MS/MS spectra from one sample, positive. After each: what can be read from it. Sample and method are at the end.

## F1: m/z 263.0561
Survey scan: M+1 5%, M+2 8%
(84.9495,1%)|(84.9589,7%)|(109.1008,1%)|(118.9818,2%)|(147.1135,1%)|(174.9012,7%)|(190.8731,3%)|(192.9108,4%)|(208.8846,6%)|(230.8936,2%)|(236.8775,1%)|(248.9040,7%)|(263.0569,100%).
Reads as inorganic or metal-containing ion. Confidence 0.80. RT = 755 s Energy setting: 32.

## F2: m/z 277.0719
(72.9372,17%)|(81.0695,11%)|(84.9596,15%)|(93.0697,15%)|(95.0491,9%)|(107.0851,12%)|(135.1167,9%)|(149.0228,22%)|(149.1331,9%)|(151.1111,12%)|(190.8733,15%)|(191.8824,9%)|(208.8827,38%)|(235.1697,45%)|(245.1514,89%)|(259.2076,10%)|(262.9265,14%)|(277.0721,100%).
Reads as inorganic or metal-containing ion. A better scan would help confirm this. Confidence 0.78. The spectrum may be mixed. RT = 756 s Energy setting: 32.

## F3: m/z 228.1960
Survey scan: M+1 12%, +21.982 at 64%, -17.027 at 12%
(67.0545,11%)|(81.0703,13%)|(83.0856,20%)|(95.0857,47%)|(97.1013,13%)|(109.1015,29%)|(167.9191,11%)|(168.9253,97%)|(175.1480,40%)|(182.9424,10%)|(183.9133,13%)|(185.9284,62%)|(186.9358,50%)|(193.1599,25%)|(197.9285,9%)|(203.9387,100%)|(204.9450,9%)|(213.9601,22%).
Tentative composition C13H26NO2+. The call may need more than this one scan. Much of the strong signal is not assigned to this ion. RT = 755 s Energy setting: 32.

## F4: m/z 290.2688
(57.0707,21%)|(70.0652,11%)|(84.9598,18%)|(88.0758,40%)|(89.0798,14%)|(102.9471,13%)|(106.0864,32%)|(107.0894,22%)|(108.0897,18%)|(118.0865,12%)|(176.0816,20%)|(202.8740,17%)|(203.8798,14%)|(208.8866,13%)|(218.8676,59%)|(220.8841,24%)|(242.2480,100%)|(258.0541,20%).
The ion is C16H36NO3+. A better scan would help confirm this. The spectrum may be mixed. RT = 754 s Energy setting: 32.

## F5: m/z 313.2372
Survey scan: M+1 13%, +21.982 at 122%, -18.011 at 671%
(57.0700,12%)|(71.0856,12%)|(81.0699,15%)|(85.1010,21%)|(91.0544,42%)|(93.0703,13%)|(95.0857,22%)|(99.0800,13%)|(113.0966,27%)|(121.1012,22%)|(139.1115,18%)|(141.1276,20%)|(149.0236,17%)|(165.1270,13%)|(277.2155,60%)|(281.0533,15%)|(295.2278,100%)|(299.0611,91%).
Precursor loses H2O to 295.2278, 2 H2O to 277.2155. Low-mass fragments fit 141.1276 C9H17O+, 139.1115 C9H15O+, 121.1012 C9H13+, 113.0966 C7H13O+, 95.0857 C7H11+, 93.0703 C7H9+, 91.0544 C7H7+, 85.1010 C6H13+, 81.0699 C6H9+, 71.0856 C5H11+, 57.0700 C4H9+. RT = 755 s Energy setting: 32.

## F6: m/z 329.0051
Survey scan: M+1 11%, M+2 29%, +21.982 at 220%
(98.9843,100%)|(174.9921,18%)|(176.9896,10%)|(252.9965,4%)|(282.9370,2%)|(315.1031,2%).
Reads as inorganic or metal-containing ion. Confidence 0.80. RT = 755 s Energy setting: 32.

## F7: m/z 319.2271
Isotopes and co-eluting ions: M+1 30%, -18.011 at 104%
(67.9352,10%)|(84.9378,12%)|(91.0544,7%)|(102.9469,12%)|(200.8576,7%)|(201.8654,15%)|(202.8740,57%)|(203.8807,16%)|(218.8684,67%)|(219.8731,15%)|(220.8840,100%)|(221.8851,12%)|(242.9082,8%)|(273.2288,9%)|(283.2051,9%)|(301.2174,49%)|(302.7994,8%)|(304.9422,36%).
Precursor loses H2O to 301.2174. Low-mass fragments fit 91.0544 C7H7+. RT = 756 s Energy setting: 32.

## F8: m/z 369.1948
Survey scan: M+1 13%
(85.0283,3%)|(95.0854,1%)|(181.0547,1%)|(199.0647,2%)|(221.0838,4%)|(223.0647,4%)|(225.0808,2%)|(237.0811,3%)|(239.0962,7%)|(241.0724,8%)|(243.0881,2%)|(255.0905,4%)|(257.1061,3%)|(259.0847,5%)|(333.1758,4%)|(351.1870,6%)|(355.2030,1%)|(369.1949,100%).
Low-mass fragments fit 95.0854 C7H11+, 85.0283 C4H5O2+. RT = 755 s Energy setting: 32.

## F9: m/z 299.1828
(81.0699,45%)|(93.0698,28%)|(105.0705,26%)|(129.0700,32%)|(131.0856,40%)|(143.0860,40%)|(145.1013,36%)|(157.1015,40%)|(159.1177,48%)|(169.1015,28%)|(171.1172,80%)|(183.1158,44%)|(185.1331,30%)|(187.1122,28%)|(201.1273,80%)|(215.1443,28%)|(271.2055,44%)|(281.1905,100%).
Low-mass fragments fit 171.1172 C13H15+, 169.1015 C13H13+, 157.1015 C12H13+, 145.1013 C11H13+, 143.0860 C11H11+, 131.0856 C10H11+, 129.0700 C10H9+, 105.0705 C8H9+, 93.0698 C7H9+, 81.0699 C6H9+. The spectrum may be mixed. RT = 754 s Energy setting: 32.

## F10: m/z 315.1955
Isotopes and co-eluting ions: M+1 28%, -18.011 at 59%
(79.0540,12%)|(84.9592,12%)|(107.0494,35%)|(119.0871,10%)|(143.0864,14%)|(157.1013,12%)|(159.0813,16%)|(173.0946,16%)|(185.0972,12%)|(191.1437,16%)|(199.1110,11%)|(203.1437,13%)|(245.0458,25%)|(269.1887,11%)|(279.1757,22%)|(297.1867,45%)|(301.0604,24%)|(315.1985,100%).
Precursor loses 2 H2O to 279.1757. Low-mass fragments fit 157.1013 C12H13+, 107.0494 C7H7O+, 79.0540 C6H7+. RT = 756 s Energy setting: 32.

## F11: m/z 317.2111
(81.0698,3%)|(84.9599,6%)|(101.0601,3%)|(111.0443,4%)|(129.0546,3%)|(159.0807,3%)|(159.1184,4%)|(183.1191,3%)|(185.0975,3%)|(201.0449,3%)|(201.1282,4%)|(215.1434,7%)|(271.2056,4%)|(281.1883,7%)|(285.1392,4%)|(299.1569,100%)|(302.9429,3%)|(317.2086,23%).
The ion is C20H29O3+. A better scan would help confirm this. Much of the strong signal is not assigned to this ion. The spectrum may be mixed. RT = 757 s Energy setting: 32.

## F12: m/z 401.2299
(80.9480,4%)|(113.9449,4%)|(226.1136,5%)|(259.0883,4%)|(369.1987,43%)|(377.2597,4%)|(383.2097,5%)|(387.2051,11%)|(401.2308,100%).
The ion is C22H34NaO5+. A better scan would help confirm this. The spectrum may be mixed. RT = 757 s Energy setting: 32.

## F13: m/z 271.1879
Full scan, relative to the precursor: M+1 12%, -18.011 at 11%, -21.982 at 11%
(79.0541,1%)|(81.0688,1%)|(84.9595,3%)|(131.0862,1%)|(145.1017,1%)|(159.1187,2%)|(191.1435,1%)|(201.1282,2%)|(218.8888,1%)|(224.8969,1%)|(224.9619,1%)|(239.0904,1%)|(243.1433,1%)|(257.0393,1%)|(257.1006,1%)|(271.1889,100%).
Tentative composition C19H25O+. What was isolated is the M+2 isotope of that ion. RT = 754 s Energy setting: 32.

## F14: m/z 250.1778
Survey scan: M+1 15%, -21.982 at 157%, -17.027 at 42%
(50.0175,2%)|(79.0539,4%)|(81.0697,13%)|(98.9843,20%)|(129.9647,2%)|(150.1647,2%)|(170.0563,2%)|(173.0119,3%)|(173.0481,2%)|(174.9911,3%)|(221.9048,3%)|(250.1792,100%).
The ion is C13H25NNaO2+. This ion alone may not settle the call. RT = 755 s Energy setting: 32.

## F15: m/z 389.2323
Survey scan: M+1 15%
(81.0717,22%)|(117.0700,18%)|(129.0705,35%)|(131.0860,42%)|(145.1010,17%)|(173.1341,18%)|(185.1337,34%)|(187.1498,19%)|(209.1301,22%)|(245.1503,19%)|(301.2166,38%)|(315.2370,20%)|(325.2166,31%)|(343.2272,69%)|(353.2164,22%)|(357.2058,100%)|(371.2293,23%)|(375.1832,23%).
Tentative composition C23H33O5+. A better scan would help confirm this. Confidence 0.82. RT = 756 s Energy setting: 32.
Assigned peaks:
- m/z 117.0700 C9H9+
- m/z 129.0705 C10H9+
- m/z 131.0860 C10H11+
- m/z 145.1010 C11H13+
- m/z 301.2166 C20H29O2+ (loss of C3H4O3)
- m/z 325.2166 C22H29O2+ (loss of CH2O2 + H2O)
- m/z 343.2272 C22H31O3+ (loss of CH2O2)
- m/z 357.2058 C22H29O4+ (loss of CH4O)

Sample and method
MS platform: Thermo Q Exactive HF-X Orbitrap
Preparation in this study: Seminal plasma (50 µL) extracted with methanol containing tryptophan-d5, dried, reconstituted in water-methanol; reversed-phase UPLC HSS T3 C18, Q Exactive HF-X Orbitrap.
Run details: run type: pooled QC; chromatography: Reversed phase; Acquity UPLC HSS T3 C18 (100 x 2.1mm, 1.8um); material: Seminal plasma
Data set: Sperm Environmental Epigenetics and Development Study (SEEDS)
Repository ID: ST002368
